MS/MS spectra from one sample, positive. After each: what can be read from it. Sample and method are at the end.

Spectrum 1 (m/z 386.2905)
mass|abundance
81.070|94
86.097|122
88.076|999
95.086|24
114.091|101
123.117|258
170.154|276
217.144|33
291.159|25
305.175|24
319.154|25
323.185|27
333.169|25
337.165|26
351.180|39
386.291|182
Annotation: Tentatively COC(=O)CCCCCCCCC(=O)OC1CC(C)(C)N(OC)C(C)(C)C1 or a related isomer (C21H39NO5, [M+H]+). Confidence 0.52. tR 7.7 min.
Fragment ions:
- 81.070 = C6H9+
- 86.097 = C5H12N+
- 88.076 = C4H10NO+
- 114.091 = C6H12NO+
- 123.117 = C9H15+
- 170.154 = C10H20NO+
- 386.291 = C21H40NO5+ (precursor)

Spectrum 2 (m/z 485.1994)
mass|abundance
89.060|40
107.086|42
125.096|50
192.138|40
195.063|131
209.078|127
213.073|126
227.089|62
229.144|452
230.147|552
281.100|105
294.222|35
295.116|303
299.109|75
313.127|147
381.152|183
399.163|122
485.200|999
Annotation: Likely formula C21H34O11 ([M+Na]+, ion C21H34NaO11+). Class: Carboxylic acids and derivatives. Confidence 0.98. tR 8.0 min.
Fragment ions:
- 89.060 = C4H9O2+
- 107.086 = C8H11+
- 125.096 = C8H13O+
- 195.063 = C8H12NaO4+
- 209.078 = C9H14NaO4+
- 213.073 = C8H14NaO5+
- 227.089 = C9H16NaO5+
- 229.144 = C12H21O4+
- 281.100 = C12H18NaO6+
- 295.116 = C13H20NaO6+
- 313.127 = C13H22NaO7+
- 381.152 = C17H26NaO8+
- 399.163 = C17H28NaO9+
- 485.200 = C21H34NaO11+ (precursor)

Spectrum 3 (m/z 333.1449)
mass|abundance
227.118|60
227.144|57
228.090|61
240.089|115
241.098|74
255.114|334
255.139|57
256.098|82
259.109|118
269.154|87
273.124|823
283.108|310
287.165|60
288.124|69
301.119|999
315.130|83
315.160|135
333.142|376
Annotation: Likely formula C17H20N2O5 ([M+H]+, ion C17H21N2O5+). Confidence 0.84. tR 6.3 min.
Fragment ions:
- 227.118 = C14H15N2O+
- 227.144 = C16H19O+
- 240.089 = C14H12N2O2+•
- 241.098 = C14H13N2O2+
- 255.114 = C15H15N2O2+
- 256.098 = C15H14NO3+
- 273.124 = C15H17N2O3+
- 283.108 = C16H15N2O3+
- 288.124 = C16H18NO4+
- 301.119 = C16H17N2O4+
- 333.142 = C17H21N2O5+ (precursor)

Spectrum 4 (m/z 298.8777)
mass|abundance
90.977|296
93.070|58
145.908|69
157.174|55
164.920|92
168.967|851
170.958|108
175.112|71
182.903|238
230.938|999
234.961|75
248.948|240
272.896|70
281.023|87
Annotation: Reads as inorganic or metal-containing ion. Confidence 0.65. tR 0.6 min.

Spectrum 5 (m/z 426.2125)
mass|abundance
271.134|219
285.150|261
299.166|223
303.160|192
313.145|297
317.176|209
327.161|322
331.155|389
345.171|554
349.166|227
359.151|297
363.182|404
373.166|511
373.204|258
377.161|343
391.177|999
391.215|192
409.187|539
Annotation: Likely formula C21H28O8 ([M+NH4]+, ion C21H32NO8+). Confidence 0.98. tR 7.0 min.
Fragment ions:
- 285.150 = C18H21O3+
- 299.166 = C19H23O3+
- 303.160 = C18H23O4+
- 313.145 = C19H21O4+
- 331.155 = C19H23O5+
- 345.171 = C20H25O5+
- 373.166 = C21H25O6+
- 409.187 = C21H29O8+

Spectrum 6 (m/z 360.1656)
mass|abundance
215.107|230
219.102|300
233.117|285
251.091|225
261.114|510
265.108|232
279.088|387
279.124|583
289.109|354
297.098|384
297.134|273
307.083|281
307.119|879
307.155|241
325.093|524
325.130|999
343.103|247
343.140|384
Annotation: Likely formula C16H22O8 ([M+NH4]+, ion C16H26NO8+). Confidence 1.00. tR 3.7 min.
Fragment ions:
- 215.107 = C14H15O2+
- 219.102 = C13H15O3+
- 233.117 = C14H17O3+
- 251.091 = C13H15O5+
- 297.134 = C15H21O6+
- 307.119 = C16H19O6+
- 343.140 = C16H23O8+

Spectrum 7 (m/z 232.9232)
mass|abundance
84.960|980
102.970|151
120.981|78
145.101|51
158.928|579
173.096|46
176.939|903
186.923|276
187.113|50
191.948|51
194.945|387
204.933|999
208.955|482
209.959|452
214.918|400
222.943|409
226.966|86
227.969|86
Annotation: Reads as inorganic or metal-containing ion. Confidence 0.80. tR 0.6 min.

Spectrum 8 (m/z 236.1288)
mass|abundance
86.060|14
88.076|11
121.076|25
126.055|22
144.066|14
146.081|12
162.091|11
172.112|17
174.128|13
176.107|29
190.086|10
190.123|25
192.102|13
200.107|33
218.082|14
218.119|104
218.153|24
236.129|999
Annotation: Composition C13H18NO3+; not identified further. Confidence 0.99. tR 0.7 min.
Fragment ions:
- 86.060 = C4H8NO+
- 88.076 = C4H10NO+
- 126.055 = C6H8NO2+
- 144.066 = C6H10NO3+
- 146.081 = C6H12NO3+
- 162.091 = C10H12NO+
- 172.112 = C12H14N+
- 174.128 = C12H16N+
- 176.107 = C11H14NO+
- 190.086 = C11H12NO2+
- 190.123 = C12H16NO+
- 192.102 = C11H14NO2+
- 200.107 = C13H14NO+
- 236.129 = C13H18NO3+ (precursor)

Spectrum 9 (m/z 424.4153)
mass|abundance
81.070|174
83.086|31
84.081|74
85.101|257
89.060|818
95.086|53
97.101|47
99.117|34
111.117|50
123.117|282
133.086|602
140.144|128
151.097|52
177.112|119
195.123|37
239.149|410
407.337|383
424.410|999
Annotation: Fragments with one fitting formula: 151.097 C6H15O4+, 140.144 C9H18N+, 133.086 C6H13O3+, 123.117 C9H15+, 111.117 C8H15+, 97.101 C7H13+, 95.086 C7H11+, 89.060 C4H9O2+, 85.101 C6H13+, 84.081 C5H10N+, 81.070 C6H9+. tR 10.8 min.

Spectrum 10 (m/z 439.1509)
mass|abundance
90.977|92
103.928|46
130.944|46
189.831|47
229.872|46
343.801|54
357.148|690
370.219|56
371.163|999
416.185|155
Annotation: Ranked ion formulas (unconfirmed): C26H24NaO5+ (score 0.17, explains 47%); C21H28O8P+ (score 0.09, explains 47%). tR 13.1 min.

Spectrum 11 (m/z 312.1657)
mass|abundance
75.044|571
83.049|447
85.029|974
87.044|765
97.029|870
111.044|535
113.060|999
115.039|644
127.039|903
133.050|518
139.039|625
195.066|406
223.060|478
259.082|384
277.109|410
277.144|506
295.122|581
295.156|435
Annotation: Best ion formula, uncertain: C12H26NO8+. This ion alone may not settle the call. Confidence 0.81. tR 0.9 min.
Fragment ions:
- 75.044 = C3H7O2+
- 83.049 = C5H7O+
- 85.029 = C4H5O2+
- 87.044 = C4H7O2+
- 97.029 = C5H5O2+
- 111.044 = C6H7O2+
- 113.060 = C6H9O2+
- 115.039 = C5H7O3+
- 127.039 = C6H7O3+
- 133.050 = C5H9O4+
- 139.039 = C7H7O3+
- 195.066 = C10H11O4+

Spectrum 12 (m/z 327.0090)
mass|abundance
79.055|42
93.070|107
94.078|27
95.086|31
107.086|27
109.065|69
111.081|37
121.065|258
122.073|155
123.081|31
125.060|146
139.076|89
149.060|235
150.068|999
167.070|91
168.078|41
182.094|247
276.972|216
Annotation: Ranked ion formulas (unconfirmed): C11H12BrN4O3+ (score 0.21, explains 92%). Fragments with one fitting formula: 125.060 C7H9O2+, 121.065 C8H9O+, 109.065 C7H9O+, 93.070 C7H9+. tR 7.8 min.

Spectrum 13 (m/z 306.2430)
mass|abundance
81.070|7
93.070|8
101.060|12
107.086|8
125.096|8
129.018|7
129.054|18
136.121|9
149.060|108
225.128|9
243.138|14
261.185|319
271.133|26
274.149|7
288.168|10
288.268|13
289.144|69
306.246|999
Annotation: Ranked ion formulas (unconfirmed): C19H32NO2+ (score 0.49, explains 53%). Neutral losses: C2H7N to 261.185. tR 8.2 min.

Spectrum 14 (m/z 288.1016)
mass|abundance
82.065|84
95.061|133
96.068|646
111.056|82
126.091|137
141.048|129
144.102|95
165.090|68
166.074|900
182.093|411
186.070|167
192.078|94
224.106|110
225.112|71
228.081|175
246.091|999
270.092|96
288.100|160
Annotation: Likely formula C11H17N3O4S ([M+H]+, ion C11H18N3O4S+). Class: Carboxylic acids and derivatives. Confidence 0.86. tR 1.2 min.
Fragment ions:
- 82.065 = C5H8N+
- 95.061 = C5H7N2+
- 111.056 = C5H7N2O+
- 126.091 = C7H12NO+
- 141.048 = C6H9N2S+
- 144.102 = C7H14NO2+
- 165.090 = C10H13O2+
- 166.074 = C8H10N2O2+•
- 182.093 = C8H12N3O2+
- 186.070 = C7H12N3OS+
- 192.078 = C9H10N3O2+
- 228.081 = C9H14N3O2S+
- 246.091 = C9H16N3O3S+
- 288.100 = C11H18N3O4S+ (precursor)

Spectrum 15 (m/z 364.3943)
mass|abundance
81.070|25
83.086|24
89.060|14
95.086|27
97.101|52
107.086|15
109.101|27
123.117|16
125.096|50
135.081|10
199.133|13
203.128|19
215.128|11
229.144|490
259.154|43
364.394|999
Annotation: Fragments with one fitting formula: 125.096 C8H13O+, 109.101 C8H13+, 97.101 C7H13+, 95.086 C7H11+, 81.070 C6H9+. tR 10.4 min.

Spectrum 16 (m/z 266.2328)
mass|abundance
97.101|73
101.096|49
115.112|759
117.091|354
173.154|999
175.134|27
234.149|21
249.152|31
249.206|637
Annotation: [M+NH4]+ of C13H28O4, probably Tri(propylene glycol) butyl ether, CCCCOCC(C)OCC(C)OCC(C)O. Confidence 0.71. tR 8.3 min.
Ranked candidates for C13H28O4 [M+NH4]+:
- Tri(propylene glycol) butyl ether, CCCCOCC(C)OCC(C)OCC(C)O 0.71
- 3-[3-(3-butoxypropoxy)propoxy]propan-1-ol, CCCCOCCCOCCCOCCCO 0.08
- none of these 0.21
Fragment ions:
- 97.101 = C7H13+
- 101.096 = C6H13O+
- 115.112 = C7H15O+ (piece *C(C)COCCCC)
- 117.091 = C6H13O2+ (piece *CC(C)OCC(C)O)
- 173.154 = C10H21O2+ (piece *C(C)COC(C)COCCCC)
- 249.206 = C13H29O4+

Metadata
Source given for the study: environmental samples
Acquired on: Q Exactive
Study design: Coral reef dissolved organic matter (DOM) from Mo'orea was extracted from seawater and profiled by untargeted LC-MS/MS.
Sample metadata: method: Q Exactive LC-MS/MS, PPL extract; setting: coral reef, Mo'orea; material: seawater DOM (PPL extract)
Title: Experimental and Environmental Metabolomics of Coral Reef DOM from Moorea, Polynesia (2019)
